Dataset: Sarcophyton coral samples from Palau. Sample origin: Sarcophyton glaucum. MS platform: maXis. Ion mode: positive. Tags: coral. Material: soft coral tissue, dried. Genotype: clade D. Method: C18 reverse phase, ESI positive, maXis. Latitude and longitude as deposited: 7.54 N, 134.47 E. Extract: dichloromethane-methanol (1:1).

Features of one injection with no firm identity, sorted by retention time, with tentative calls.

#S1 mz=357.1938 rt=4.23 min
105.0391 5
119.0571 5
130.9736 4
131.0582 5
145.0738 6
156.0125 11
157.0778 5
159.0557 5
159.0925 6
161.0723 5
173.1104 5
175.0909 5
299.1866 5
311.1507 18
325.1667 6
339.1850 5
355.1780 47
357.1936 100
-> Tentative composition C19H25N4O3+. This ion alone may not settle the call.

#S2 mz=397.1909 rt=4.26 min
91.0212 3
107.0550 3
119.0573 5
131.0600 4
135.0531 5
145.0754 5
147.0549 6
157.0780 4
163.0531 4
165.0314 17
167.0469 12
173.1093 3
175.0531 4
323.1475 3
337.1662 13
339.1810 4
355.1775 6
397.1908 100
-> Unassigned.

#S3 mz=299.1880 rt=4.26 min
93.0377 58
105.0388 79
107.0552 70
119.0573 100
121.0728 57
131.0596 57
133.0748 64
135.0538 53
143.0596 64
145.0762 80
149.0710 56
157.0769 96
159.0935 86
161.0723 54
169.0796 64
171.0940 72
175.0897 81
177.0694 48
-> Unassigned.

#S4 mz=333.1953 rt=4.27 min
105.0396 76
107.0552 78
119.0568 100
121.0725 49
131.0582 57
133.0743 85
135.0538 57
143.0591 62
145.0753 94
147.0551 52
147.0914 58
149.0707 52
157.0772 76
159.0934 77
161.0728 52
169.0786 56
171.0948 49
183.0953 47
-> No annotation.

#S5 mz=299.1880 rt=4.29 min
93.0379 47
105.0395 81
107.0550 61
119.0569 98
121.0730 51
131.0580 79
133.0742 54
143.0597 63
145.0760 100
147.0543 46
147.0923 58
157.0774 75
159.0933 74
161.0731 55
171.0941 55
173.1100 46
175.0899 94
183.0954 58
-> Unassigned.

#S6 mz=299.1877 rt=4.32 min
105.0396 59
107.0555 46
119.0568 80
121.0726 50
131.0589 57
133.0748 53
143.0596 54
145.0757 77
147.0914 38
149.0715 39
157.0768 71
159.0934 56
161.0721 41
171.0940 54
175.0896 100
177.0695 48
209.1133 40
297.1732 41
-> Not annotated.

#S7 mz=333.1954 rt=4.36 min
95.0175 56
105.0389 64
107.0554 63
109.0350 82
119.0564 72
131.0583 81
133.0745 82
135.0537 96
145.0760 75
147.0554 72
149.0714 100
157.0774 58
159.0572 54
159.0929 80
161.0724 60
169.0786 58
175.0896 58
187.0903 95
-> Unknown.

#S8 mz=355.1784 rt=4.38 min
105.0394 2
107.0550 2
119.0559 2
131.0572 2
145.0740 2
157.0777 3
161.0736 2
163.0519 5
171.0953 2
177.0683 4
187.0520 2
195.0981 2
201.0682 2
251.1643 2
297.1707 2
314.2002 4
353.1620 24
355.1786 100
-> Formula candidates: C17H28N2O4P+, score 0.16.

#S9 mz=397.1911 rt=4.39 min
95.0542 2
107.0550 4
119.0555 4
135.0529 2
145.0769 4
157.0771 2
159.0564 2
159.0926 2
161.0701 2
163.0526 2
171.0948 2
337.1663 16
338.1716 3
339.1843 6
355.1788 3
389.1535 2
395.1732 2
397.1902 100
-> Losses from the precursor: C2H2O to 355.1788.

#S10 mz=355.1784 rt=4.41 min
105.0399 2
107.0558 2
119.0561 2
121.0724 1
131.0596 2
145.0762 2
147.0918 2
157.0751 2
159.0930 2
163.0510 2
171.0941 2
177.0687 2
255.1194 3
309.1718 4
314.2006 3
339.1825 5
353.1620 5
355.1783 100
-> Losses from the precursor: CH2O2 to 309.1718.

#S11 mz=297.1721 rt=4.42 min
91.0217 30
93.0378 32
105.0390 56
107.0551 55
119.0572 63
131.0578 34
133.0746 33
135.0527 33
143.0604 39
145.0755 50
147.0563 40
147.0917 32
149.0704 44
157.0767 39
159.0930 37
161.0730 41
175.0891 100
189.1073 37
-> By mass alone: 143.0604 C9H7N2+.

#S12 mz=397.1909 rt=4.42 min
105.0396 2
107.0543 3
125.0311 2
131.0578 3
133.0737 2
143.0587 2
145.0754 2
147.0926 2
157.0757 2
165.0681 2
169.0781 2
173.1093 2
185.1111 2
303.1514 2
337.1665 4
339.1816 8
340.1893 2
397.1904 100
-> No annotation.

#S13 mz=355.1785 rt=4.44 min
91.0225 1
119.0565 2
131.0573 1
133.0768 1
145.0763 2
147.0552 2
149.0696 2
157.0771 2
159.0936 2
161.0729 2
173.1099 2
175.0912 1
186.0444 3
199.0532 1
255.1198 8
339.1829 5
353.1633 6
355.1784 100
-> Unknown.

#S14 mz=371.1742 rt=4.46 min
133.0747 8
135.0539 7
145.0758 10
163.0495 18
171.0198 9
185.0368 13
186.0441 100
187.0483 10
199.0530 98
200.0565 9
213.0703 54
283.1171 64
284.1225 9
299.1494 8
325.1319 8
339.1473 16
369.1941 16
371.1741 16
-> Losses from the precursor: CH4O to 339.1473.

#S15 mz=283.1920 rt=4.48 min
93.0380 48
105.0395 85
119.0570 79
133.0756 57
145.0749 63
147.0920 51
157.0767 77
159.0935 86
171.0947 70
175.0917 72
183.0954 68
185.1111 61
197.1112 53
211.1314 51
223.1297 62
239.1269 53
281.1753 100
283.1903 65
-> No annotation.

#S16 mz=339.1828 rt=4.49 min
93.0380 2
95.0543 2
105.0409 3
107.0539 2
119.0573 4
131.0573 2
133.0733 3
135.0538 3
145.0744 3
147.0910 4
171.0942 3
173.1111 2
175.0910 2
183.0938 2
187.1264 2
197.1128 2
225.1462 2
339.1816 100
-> Tentative composition C19H23N4O2+. This scan alone may not settle the call.

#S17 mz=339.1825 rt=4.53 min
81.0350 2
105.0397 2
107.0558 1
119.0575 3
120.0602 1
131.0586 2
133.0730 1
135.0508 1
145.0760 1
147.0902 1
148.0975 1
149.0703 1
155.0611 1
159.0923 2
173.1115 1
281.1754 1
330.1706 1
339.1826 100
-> Tentative composition C19H23N4O2+. This scan alone may not settle the call.

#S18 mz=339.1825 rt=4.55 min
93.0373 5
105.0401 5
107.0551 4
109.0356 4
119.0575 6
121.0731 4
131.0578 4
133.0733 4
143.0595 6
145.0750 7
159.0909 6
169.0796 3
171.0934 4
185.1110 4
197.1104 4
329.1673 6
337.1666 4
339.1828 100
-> Tentative composition C19H23N4O2+. This scan alone may not settle the call.

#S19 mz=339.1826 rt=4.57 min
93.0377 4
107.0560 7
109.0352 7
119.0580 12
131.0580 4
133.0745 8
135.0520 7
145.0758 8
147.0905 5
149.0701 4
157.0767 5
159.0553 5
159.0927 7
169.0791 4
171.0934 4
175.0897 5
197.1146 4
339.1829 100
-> Tentative composition C19H23N4O2+. This scan alone may not settle the call.

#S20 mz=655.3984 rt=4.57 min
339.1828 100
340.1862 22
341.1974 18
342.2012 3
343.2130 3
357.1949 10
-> Tentative composition C40H56NaO6+.

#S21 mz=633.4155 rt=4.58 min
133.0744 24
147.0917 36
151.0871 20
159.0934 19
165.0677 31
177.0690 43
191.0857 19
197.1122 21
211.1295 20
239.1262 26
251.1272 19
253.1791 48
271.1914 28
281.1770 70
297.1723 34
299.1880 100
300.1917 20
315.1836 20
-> Tentative composition C40H57O6+. This ion alone may not settle the call. Much of the strong signal is not assigned to this ion.

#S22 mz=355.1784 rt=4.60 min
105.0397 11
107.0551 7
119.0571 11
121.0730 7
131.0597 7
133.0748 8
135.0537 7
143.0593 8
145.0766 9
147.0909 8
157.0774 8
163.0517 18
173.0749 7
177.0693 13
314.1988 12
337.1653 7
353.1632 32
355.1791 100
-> Formula candidates: C17H28N2O4P+, score 0.49.

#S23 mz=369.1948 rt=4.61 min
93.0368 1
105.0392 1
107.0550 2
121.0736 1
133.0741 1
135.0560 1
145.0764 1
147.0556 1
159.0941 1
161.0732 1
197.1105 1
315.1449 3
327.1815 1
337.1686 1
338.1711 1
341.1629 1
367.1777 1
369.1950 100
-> Losses from the precursor: C2H4 to 341.1629, CH4O to 337.1686.

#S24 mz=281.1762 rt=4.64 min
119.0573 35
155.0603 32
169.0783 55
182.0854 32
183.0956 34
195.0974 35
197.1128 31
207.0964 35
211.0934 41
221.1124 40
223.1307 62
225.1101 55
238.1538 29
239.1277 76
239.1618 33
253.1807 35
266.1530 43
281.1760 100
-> Losses from the precursor: CO to 253.1807, C3H6 to 239.1277.

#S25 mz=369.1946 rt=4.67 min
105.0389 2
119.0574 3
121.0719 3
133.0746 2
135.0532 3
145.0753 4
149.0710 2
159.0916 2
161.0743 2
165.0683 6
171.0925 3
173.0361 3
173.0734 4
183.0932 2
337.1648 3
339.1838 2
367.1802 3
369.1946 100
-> Losses from the precursor: CH2O to 339.1838.
